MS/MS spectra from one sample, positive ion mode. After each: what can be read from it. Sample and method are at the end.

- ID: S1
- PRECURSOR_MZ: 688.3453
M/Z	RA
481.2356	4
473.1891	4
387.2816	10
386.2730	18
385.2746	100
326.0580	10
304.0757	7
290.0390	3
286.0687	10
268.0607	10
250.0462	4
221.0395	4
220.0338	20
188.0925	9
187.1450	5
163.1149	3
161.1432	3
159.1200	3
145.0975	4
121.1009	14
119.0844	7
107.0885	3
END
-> Ion formula probably C33H55NO12P+. Retention time: 371 s.

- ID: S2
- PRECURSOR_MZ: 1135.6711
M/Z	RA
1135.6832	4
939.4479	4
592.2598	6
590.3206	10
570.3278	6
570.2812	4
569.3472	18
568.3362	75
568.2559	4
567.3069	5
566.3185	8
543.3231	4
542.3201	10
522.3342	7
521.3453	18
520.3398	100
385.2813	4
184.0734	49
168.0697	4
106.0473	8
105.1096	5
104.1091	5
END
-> Ion formula probably C60H101N2O14P2+. This scan alone may not settle the call. Much of the strong signal is not assigned to this ion. Retention time: 385 s.

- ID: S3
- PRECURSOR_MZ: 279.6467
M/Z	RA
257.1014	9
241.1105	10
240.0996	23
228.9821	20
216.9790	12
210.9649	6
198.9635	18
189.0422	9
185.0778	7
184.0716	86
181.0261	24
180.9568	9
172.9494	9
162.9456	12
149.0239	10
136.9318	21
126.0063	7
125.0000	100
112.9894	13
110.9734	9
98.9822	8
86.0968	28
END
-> No formula scored well. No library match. Retention time: 382 s.

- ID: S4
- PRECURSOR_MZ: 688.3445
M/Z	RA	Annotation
652.3222	5	C33H51NO10P+
634.3161	6
606.3066	4
605.3083	11
604.3021	43	C32H47NO8P+
587.2930	6
586.2871	18	C29H47O10P+•
386.2758	17
385.2720	100	C25H37O3+
294.0709	12
276.0582	4
220.0347	12
206.1005	15
189.0916	6
188.0908	65	C8H14NO4+
170.0808	16	C8H12NO3+
152.0697	24	C8H10NO2+
140.0692	24	C7H10NO2+
133.1004	6	C10H13+
131.0862	5
122.0581	13
93.0661	4
END
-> Tentatively CCC=CCC=CCC=CCC=CCC=CCC=CCCC(=O)OC(CO)COP(=O)(O)OCCNCC1(O)OCC(O)C(O)C1O or a related isomer (C33H54NO12P, [M+H]+). Retention time: 375 s.
Candidates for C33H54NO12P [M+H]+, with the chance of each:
- CCC=CCC=CCC=CCC=CCC=CCC=CCCC(=O)OC(CO)COP(=O)(O)OCCNCC1(O)OCC(O)C(O)C1O: 37%
- CCC=CCC=CCC=CCC=CCC=CCC=CCCC(=O)OCC(O)COP(=O)(O)OCCNCC1(O)OCC(O)C(O)C1O: 33%
- something else: 30%

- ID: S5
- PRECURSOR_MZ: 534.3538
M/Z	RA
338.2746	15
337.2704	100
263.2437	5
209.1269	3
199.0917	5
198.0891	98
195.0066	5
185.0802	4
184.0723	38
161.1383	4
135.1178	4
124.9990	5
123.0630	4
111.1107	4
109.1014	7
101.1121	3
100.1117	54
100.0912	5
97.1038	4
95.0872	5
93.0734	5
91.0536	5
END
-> By mass alone: 109.1014 C8H13+, 100.1117 C6H14N+. No formula scored well. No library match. Retention time: 399 s.

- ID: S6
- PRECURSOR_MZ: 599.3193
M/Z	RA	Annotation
485.2621	5
340.2896	20
339.2892	100	C21H39O3+
335.0687	4
313.1421	4
309.9890	5
299.3650	4
265.2523	6	C18H33O+
261.0299	4
214.0430	5
207.1391	4
184.0741	26
173.0211	11	C3H10O6P+
163.1037	4
155.0092	27	C3H8O5P+
124.9977	4
123.1157	12	C9H15+
104.1085	9
98.9846	7	H4O4P+
95.0823	5
86.0953	4
81.0706	4
END
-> Likely the lipid LPI 18:1 (C27H51O12P, [M+H]+). This scan alone may not settle the call. Retention time: 408 s.

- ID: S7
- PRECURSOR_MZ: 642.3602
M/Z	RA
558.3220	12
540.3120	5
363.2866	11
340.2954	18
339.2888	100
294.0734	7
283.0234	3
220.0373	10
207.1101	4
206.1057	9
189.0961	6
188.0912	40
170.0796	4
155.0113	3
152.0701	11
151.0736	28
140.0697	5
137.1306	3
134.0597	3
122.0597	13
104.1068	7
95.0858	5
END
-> By mass alone: 152.0701 C8H10NO2+, 122.0597 C7H8NO+, 104.1068 C5H14NO+, 95.0858 C7H11+. No formula scored well. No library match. Retention time: 390 s.

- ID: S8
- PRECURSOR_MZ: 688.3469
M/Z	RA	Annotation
387.2828	4
386.2758	26
385.2724	100	C25H37O3+
326.0608	6
304.0812	3
286.0658	2
268.0586	8	C15H10NO4+
220.0362	19	C7H11NO5P+
188.0928	10
159.1137	2
152.0712	3
145.0974	2
133.1004	5	C10H13+
131.0848	3
119.0863	2
105.0691	3
93.0705	2
END
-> Ion formula probably C33H55NO12P+. Retention time: 369 s.
Candidates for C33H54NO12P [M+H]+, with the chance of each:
- CCC=CCC=CCC=CCC=CCC=CCC=CCCC(=O)OC(CO)COP(=O)(O)OCCNCC1(O)OCC(O)C(O)C1O: 33%
- CCC=CCC=CCC=CCC=CCC=CCC=CCCC(=O)OCC(O)COP(=O)(O)OCCNCC1(O)OCC(O)C(O)C1O: 14%
- something else: 53%

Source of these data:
Source: Mus musculus
Acquired on: maXis
Sample metadata: treatment: antibiotics and bile acid gavage; material: liver
Study: Antibiotic Mice Liver data
